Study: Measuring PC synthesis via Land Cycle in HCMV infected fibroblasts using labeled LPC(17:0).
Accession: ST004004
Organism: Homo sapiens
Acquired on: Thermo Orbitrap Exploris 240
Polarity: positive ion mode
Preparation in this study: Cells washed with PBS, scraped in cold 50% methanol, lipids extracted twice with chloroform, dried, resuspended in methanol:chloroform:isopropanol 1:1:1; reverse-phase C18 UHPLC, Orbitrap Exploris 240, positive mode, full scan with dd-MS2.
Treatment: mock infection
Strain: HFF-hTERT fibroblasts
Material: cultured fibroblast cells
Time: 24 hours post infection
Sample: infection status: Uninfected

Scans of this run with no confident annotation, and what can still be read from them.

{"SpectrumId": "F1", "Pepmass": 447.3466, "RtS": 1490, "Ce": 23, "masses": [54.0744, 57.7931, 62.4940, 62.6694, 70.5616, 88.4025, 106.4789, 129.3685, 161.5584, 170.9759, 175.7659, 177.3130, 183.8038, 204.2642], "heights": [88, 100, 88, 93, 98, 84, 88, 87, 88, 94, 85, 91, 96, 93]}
Best ion formula, uncertain: C28H47O4+. Some main peaks are unassigned, so the spectrum may be mixed.

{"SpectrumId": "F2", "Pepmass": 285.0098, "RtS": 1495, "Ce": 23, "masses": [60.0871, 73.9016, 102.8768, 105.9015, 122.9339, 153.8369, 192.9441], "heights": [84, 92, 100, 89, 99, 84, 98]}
Reads as inorganic or metal-containing ion. (p = 0.65)

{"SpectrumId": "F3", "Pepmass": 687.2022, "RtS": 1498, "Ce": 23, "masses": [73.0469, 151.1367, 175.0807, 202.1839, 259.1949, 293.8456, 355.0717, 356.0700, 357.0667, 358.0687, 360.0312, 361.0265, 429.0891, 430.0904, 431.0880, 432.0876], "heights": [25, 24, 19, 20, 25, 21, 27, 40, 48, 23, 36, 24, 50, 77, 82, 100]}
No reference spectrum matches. Candidate ion formulas, none certain: C40H30F3N4O2S+ 0.08.

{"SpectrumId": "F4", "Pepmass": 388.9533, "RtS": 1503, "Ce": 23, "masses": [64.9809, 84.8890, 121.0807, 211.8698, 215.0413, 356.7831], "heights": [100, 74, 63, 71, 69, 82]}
Reads as inorganic or metal-containing ion. (p = 0.65)

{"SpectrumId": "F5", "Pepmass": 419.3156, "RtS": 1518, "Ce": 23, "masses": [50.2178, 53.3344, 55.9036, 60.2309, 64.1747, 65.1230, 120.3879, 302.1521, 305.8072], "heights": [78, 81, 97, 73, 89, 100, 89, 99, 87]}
Best ion formula, uncertain: C26H43O4+. Some main peaks are unassigned, so the spectrum may be mixed. The spectrum may be mixed.

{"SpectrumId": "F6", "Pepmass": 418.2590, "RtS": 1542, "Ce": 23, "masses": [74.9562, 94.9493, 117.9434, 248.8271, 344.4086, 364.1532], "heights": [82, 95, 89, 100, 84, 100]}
Best ion formula, uncertain: C24H36NO5+. Another ion of the same compound would help confirm this. Some main peaks are unassigned, so the spectrum may be mixed. The spectrum may be mixed.

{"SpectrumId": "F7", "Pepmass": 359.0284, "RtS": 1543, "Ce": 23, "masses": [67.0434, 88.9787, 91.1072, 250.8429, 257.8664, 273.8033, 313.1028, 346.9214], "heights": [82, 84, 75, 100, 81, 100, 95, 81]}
Reads as inorganic or metal-containing ion. (p = 0.65) The spectrum may be mixed.

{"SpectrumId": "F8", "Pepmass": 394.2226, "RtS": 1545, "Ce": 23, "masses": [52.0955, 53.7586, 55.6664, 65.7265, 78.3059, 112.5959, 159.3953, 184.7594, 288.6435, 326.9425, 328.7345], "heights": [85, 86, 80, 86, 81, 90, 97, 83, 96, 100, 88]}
Best ion formula, uncertain: C21H32NO6+. Another ion of the same compound would help confirm this. Some main peaks are unassigned, so the spectrum may be mixed.

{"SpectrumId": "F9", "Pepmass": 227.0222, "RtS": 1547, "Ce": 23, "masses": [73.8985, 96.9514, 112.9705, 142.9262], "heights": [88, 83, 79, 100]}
Reads as inorganic or metal-containing ion. (p = 0.65) The spectrum may be mixed.

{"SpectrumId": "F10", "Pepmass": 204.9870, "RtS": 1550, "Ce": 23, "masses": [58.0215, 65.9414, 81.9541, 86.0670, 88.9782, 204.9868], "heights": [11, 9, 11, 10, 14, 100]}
Reads as inorganic or metal-containing ion. (p = 0.65)

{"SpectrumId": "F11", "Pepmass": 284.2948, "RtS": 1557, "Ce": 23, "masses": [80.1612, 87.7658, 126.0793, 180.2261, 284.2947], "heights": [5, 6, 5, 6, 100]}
Best ion formula, uncertain: C18H38NO+. A better scan would help confirm this.

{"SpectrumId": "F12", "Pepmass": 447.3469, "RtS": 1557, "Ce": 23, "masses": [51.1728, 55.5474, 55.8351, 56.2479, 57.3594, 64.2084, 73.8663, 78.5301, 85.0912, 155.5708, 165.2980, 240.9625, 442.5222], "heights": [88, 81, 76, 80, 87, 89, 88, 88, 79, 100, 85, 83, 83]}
Best ion formula, uncertain: C28H47O4+. Some main peaks are unassigned, so the spectrum may be mixed.

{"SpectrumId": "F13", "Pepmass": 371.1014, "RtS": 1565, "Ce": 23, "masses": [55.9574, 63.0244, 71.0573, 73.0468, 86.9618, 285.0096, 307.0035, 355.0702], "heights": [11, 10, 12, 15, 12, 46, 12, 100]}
Reads as siloxane background ion. (p = 0.95)

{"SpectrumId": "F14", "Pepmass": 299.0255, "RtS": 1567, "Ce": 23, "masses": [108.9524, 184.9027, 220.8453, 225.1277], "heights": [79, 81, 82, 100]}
Reads as inorganic or metal-containing ion. (p = 0.65) The spectrum may be mixed.

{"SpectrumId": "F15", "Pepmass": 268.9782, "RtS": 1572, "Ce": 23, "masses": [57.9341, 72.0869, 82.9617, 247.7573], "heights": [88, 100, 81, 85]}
Reads as inorganic or metal-containing ion. (p = 0.65)

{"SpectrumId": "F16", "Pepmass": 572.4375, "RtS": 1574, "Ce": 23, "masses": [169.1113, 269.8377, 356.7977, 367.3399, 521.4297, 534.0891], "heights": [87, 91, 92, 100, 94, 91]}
Best ion formula, uncertain: C28H62NO10+. A better scan would help confirm this.

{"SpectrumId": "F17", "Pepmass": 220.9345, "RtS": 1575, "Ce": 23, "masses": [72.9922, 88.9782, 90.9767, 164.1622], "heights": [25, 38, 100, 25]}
Reads as inorganic or metal-containing ion. (p = 0.65) The spectrum may be mixed.

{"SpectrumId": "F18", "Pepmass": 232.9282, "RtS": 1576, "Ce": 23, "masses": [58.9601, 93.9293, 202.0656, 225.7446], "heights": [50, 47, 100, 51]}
Reads as inorganic or metal-containing ion. (p = 0.65) The spectrum may be mixed.

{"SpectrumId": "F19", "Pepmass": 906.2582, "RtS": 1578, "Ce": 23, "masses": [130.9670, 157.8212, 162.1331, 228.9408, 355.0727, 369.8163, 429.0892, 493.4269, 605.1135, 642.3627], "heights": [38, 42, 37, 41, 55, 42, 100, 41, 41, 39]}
Reads as siloxane background ion. A better scan would help confirm this. (p = 0.93)

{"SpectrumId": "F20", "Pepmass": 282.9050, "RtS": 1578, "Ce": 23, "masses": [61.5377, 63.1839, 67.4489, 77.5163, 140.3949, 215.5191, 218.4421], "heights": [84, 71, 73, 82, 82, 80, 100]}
Best ion formula, uncertain: C8H5KO3PS2+. A better scan would help confirm this. Some main peaks are unassigned, so the spectrum may be mixed.

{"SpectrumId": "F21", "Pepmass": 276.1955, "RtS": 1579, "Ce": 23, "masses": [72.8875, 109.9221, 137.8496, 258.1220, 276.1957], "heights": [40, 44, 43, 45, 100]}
Best ion formula, uncertain: C17H26NO2+. A better scan would help confirm this. Some main peaks are unassigned, so the spectrum may be mixed.

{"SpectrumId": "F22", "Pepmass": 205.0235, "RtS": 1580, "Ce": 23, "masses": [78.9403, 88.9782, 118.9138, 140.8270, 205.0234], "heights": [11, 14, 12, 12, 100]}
Reads as inorganic or metal-containing ion. (p = 0.65) The spectrum may be mixed.
